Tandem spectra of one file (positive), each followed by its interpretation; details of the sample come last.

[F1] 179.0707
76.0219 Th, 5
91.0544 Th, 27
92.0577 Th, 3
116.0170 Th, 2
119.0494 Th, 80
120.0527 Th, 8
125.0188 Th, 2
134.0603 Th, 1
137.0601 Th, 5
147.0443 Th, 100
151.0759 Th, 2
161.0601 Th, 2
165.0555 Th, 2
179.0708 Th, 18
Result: Likely Methyl 4-hydroxycinnamate, COC(=O)C=Cc1ccc(O)cc1 or a close isomer (C10H10O3, [M+H]+). Likely class: Cinnamic acids and derivatives. Retention 3.0 min.
Annotated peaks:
- m/z 91.0544 C7H7+
- m/z 119.0494 C8H7O+
- m/z 137.0601 C8H9O2+
- m/z 147.0443 C9H7O2+
- m/z 179.0708 C10H11O3+ (precursor)
Possible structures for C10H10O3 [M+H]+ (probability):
- Methyl 4-hydroxycinnamate, COC(=O)C=Cc1ccc(O)cc1 0.32
- methyl (2E)-3-(3-hydroxyphenyl)acrylate, COC(=O)C=Cc1cccc(O)c1 0.04
- none of these 0.64

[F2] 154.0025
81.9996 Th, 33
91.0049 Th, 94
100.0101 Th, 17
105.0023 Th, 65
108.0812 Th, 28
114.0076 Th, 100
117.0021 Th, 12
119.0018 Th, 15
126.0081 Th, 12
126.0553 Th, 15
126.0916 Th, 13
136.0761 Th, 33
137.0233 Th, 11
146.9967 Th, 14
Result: Precursor loses CO to 126.0081. Formula: undetermined. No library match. Retention 2.6 min.

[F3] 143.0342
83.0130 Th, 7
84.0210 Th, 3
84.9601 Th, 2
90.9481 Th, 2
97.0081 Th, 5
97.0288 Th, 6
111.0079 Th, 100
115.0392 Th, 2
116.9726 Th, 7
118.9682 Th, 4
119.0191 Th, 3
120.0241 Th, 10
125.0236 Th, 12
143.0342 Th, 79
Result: Ion C6H7O4+, likely [M+H]+ of C6H6O4; structure open. Retention 3.5 min.
Annotated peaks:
- m/z 83.0130 C4H3O2+
- m/z 97.0288 C5H5O2+
- m/z 111.0079 C5H3O3+
- m/z 125.0236 C6H5O3+
- m/z 143.0342 C6H7O4+ (precursor)

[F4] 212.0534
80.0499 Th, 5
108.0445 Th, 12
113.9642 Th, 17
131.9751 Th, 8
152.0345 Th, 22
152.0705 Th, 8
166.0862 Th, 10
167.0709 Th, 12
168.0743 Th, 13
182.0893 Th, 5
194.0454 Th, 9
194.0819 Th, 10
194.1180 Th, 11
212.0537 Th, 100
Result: Ion formula C7H11NNaO5+; adduct and structure open. This ion alone may not settle the call. Retention 3.6 min.

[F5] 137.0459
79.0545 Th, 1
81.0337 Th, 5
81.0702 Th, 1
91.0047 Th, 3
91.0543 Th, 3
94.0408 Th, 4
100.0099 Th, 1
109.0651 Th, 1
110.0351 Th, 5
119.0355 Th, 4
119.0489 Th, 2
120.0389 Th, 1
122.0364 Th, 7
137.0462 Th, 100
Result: Ion C5H5N4O+, likely [M+H]+ of C5H4N4O; structure open. Retention 2.7 min.

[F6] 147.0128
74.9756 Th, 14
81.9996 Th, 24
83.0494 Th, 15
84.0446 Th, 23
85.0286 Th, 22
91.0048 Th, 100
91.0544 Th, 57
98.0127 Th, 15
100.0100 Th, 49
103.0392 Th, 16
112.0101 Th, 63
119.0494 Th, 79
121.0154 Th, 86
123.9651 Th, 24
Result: Fragments with one fitting formula: 85.0286 C4H5O2+, 83.0494 C5H7O+. Formula: undetermined. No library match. Retention 2.7 min.

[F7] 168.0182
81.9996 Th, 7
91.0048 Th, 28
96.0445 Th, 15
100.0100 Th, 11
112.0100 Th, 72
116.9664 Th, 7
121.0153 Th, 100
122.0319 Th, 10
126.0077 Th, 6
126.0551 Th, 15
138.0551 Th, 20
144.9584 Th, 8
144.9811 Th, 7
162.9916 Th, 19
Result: Formula: undetermined. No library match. Retention 2.7 min.

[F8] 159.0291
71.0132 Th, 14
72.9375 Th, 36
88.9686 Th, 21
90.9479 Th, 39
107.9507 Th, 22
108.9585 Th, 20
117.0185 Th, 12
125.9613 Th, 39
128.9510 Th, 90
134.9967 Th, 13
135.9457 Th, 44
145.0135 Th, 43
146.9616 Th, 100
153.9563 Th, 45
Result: Ion formula probably C6H7O5+. Much of the strong signal is not assigned to this ion. Retention 3.3 min.

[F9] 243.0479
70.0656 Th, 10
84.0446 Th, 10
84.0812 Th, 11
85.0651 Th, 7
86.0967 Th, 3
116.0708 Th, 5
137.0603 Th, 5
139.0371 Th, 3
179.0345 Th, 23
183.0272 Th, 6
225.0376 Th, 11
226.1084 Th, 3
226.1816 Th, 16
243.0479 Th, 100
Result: Precursor loses H2O to 225.0376, C2H4O2 to 183.0272. Fragments with one fitting formula: 85.0651 C5H9O+, 84.0446 C4H6NO+. Formula: undetermined. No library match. Retention 3.2 min.

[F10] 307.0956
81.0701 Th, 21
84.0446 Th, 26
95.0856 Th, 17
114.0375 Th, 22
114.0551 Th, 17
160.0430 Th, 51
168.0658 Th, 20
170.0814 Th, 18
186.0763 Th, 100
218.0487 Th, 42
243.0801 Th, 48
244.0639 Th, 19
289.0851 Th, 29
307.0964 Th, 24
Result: Ion formula probably C11H19N2O6S+. Retention 2.8 min.
Annotated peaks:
- m/z 81.0701 C6H9+
- m/z 84.0446 C4H6NO+
- m/z 95.0856 C7H11+
- m/z 114.0375 C5H8NS+
- m/z 114.0551 C5H8NO2+
- m/z 160.0430 C6H10NO2S+
- m/z 168.0658 C8H10NO3+
- m/z 170.0814 C8H12NO3+
- m/z 186.0763 C8H12NO4+
- m/z 218.0487 C8H12NO4S+
- m/z 243.0801 C10H15N2O3S+
- m/z 244.0639 C10H14NO4S+
- m/z 289.0851 C11H17N2O5S+
- m/z 307.0964 C11H19N2O6S+ (precursor)

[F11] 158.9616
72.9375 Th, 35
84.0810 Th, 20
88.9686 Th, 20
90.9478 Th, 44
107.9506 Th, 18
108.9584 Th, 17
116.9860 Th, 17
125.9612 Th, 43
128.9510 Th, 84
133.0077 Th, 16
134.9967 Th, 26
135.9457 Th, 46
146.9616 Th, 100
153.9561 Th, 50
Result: Reads as inorganic or metal-containing ion. Retention 2.7 min.

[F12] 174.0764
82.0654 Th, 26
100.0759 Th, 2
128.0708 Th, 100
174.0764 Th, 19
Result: Ion C7H12NO4+, likely [M+H]+ of C7H11NO4; structure open. Likely class: Carboxylic acids and derivatives. Retention 3.0 min.
Annotated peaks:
- m/z 82.0654 C5H8N+
- m/z 128.0708 C6H10NO2+
- m/z 174.0764 C7H12NO4+ (precursor)

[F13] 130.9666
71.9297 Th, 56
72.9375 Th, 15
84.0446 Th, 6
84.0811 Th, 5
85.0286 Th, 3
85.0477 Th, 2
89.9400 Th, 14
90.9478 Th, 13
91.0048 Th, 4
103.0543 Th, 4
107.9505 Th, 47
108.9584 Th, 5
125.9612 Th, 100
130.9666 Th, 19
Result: Reads as inorganic or metal-containing ion. Retention 2.8 min.

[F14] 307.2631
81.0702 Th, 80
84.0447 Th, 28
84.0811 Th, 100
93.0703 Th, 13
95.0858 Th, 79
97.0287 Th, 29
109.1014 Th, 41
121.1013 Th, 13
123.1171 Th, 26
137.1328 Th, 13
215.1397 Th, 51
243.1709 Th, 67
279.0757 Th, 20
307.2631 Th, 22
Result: Fragments with one fitting formula: 137.1328 C10H17+, 123.1171 C9H15+, 121.1013 C9H13+, 109.1014 C8H13+, 97.0287 C5H5O2+, 95.0858 C7H11+, 93.0703 C7H9+, 84.0811 C5H10N+, 84.0447 C4H6NO+, 81.0702 C6H9+. Formula: undetermined. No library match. Retention 3.5 min.

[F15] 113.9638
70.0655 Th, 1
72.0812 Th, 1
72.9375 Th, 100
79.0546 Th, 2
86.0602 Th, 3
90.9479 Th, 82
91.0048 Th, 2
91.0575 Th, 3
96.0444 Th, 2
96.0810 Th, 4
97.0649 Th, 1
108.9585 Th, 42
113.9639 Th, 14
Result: Probably not a sample metabolite as such: iron adduct ion, FeC2H4NO+. Retention 3.5 min.

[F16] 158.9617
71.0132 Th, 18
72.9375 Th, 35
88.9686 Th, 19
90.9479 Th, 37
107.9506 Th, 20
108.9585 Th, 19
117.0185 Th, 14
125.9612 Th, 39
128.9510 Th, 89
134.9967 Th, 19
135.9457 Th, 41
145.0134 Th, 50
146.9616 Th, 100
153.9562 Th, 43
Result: Reads as inorganic or metal-containing ion. Retention 3.6 min.

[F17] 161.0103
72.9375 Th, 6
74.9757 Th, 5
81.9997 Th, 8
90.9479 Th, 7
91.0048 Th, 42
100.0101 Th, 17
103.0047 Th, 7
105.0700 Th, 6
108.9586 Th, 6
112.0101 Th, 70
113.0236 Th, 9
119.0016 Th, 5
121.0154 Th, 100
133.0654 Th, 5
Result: Fragments with one fitting formula: 113.0236 C5H5O3+. Formula: undetermined. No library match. Retention 2.7 min.

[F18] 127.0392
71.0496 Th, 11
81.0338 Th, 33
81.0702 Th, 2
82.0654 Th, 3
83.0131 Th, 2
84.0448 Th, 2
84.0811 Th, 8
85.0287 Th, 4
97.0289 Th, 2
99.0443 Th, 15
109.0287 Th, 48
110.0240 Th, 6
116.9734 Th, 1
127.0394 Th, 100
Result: Precursor loses H2O to 109.0287, CO to 99.0443, CH2O2 to 81.0338. Fragments with one fitting formula: 109.0287 C6H5O2+, 99.0443 C5H7O2+, 85.0287 C4H5O2+, 81.0338 C5H5O+, 71.0496 C4H7O+. Formula: undetermined. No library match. Retention 3.2 min.

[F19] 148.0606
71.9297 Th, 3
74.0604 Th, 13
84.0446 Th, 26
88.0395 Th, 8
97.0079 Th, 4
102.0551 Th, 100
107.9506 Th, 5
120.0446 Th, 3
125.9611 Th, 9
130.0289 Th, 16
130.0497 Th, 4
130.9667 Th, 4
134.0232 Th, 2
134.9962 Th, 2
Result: Ion C5H10NO4+, likely [M+H]+ of C5H9NO4; structure open. Likely class: Carboxylic acids and derivatives. Retention 2.7 min.
Annotated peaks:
- m/z 74.0604 C3H8NO+
- m/z 84.0446 C4H6NO+
- m/z 88.0395 C3H6NO2+
- m/z 102.0551 C4H8NO2+
- m/z 130.0497 C5H8NO3+
Possible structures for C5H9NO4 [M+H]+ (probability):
- threo-beta-Methylaspartic acid, CC(C(=O)O)C(N)C(=O)O 0.22
- glutamic acid, NC(CCC(=O)O)C(=O)O 0.10
- 4-Hydroxyglutamate semialdehyde, NC(CC(O)C=O)C(=O)O 0.08
- none of these 0.60

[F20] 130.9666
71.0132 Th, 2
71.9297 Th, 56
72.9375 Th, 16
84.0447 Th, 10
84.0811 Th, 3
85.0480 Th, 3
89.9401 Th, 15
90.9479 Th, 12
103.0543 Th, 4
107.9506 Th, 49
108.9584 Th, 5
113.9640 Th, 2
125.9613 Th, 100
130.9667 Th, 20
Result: Reads as inorganic or metal-containing ion. Retention 3.3 min.

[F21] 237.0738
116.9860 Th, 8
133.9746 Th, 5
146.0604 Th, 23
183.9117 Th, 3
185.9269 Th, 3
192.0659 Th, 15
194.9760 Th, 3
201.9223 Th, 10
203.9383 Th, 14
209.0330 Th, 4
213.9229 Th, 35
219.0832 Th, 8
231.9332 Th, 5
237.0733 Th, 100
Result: Formula: undetermined. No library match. Retention 3.2 min.

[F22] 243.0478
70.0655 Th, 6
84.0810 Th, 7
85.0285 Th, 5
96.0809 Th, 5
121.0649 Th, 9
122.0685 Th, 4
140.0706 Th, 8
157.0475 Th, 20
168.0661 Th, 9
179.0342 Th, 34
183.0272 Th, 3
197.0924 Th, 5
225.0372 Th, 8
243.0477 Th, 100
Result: Precursor loses H2O to 225.0372, C3H2O3 to 157.0475. Fragments with one fitting formula: 85.0285 C4H5O2+. Formula: undetermined. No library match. Retention 2.8 min.

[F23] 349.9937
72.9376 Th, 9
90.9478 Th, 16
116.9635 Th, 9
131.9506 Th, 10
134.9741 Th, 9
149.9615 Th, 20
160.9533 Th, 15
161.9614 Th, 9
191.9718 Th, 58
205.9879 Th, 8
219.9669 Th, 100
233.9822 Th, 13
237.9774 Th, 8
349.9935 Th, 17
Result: Reads as inorganic or metal-containing ion. Retention 2.7 min.

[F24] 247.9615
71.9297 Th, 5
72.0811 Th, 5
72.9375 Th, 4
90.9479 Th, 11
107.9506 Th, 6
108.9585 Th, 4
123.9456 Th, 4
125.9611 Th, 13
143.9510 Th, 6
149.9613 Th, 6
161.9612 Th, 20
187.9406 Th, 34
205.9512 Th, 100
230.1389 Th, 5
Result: Reads as inorganic or metal-containing ion. Retention 2.8 min.

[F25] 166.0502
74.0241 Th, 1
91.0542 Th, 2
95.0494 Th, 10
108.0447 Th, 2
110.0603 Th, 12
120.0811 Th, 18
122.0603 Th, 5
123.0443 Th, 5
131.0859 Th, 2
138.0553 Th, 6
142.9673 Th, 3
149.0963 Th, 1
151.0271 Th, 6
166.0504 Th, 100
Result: Ion C8H8NO3+, likely [M+H]+ of C8H7NO3; structure open. Retention 3.1 min.
Annotated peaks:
- m/z 74.0241 C2H4NO2+
- m/z 91.0542 C7H7+
- m/z 95.0494 C6H7O+
- m/z 108.0447 C6H6NO+
- m/z 110.0603 C6H8NO+
- m/z 122.0603 C7H8NO+
- m/z 123.0443 C7H7O2+
- m/z 138.0553 C7H8NO2+
- m/z 151.0271 C7H5NO3+•
- m/z 166.0504 C8H8NO3+ (precursor)
Possible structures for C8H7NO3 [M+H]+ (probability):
- Coixol, COc1ccc2nc(O)oc2c1 0.45
- 5-methoxy-3H-1,3-benzoxazol-2-one, COc1ccc2oc(=O)[nH]c2c1 0.11
- none of these 0.44

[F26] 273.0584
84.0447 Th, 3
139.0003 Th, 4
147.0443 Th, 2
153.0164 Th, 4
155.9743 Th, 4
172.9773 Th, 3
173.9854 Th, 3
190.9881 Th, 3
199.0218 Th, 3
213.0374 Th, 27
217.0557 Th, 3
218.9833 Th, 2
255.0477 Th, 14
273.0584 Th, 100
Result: Ion C9H14NaO8+, likely [M+Na]+ of C9H14O8; structure open. This scan alone may not settle the call. Retention 3.0 min.
Annotated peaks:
- m/z 139.0003 C4H4NaO4+
- m/z 147.0443 C9H7O2+
- m/z 153.0164 C5H6NaO4+
- m/z 199.0218 C6H8NaO6+
- m/z 213.0374 C7H10NaO6+
- m/z 255.0477 C9H12NaO7+
- m/z 273.0584 C9H14NaO8+ (precursor)
Possible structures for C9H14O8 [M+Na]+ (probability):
- O=C1OC(C(O)CO)C(OCC(O)CO)=C1O 0.10
- none of these 0.90

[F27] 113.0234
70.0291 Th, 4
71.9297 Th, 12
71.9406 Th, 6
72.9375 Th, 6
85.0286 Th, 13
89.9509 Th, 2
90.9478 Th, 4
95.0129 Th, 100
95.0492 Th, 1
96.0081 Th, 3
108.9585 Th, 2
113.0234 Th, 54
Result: [M+H]+ of C5H4O3; a weak lead is 2-Furoic acid, O=C(O)c1ccco1 or something close to it. Retention 2.8 min.
Annotated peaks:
- m/z 85.0286 C4H5O2+
- m/z 95.0129 C5H3O2+
- m/z 113.0234 C5H5O3+ (precursor)
Possible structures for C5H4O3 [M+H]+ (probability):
- 2-Furoic acid, O=C(O)c1ccco1 0.42
- 3-Furoic acid, O=C(O)c1ccoc1 0.03
- none of these 0.55

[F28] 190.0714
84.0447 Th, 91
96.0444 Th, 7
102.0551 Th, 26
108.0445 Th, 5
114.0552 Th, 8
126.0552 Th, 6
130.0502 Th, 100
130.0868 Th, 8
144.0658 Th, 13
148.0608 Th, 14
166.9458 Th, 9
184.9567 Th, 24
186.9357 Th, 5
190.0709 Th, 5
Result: [M+H]+ of C7H11NO5; best candidate, uncertain: N-acetyl-dl-glutamic acid, CC(=O)NC(CCC(=O)O)C(=O)O. Retention 3.5 min.
Annotated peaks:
- m/z 84.0447 C4H6NO+
- m/z 96.0444 C5H6NO+
- m/z 102.0551 C4H8NO2+
- m/z 108.0445 C6H6NO+
- m/z 114.0552 C5H8NO2+
- m/z 126.0552 C6H8NO2+
- m/z 130.0502 C5H8NO3+
- m/z 144.0658 C6H10NO3+
- m/z 148.0608 C5H10NO4+
- m/z 190.0709 C7H12NO5+ (precursor)
Possible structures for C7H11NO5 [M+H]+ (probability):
- N-acetyl-dl-glutamic acid, CC(=O)NC(CCC(=O)O)C(=O)O 0.64
- none of these 0.36

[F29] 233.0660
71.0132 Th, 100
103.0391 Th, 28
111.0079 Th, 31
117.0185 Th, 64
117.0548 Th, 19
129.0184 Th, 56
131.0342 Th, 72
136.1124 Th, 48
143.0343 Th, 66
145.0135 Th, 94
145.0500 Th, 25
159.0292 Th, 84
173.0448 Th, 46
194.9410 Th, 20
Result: Ion C9H13O7+, likely [M+H]+ of C9H12O7; structure open. Retention 3.6 min.
Annotated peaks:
- m/z 71.0132 C3H3O2+
- m/z 103.0391 C4H7O3+
- m/z 111.0079 C5H3O3+
- m/z 117.0185 C4H5O4+
- m/z 117.0548 C5H9O3+
- m/z 129.0184 C5H5O4+
- m/z 131.0342 C5H7O4+
- m/z 143.0343 C6H7O4+
- m/z 145.0135 C5H5O5+
- m/z 145.0500 C6H9O4+
- m/z 159.0292 C6H7O5+
- m/z 173.0448 C7H9O5+

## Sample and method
Species named by the depositors: Solanum lycopersicum
Acquired on: Q Exactive
Study design: Untargeted LC-MS profiling of tomato (Solanum lycopersicum) tissues, seedlings, soil and endophytic fungi (Ampelomyces, Penicillium). The design compares plant parts and seedling stages.
Extract: methanol-water (1:1)
Method: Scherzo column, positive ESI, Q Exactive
Material: soil
Data set: Tomato Endophyte Positive Mode
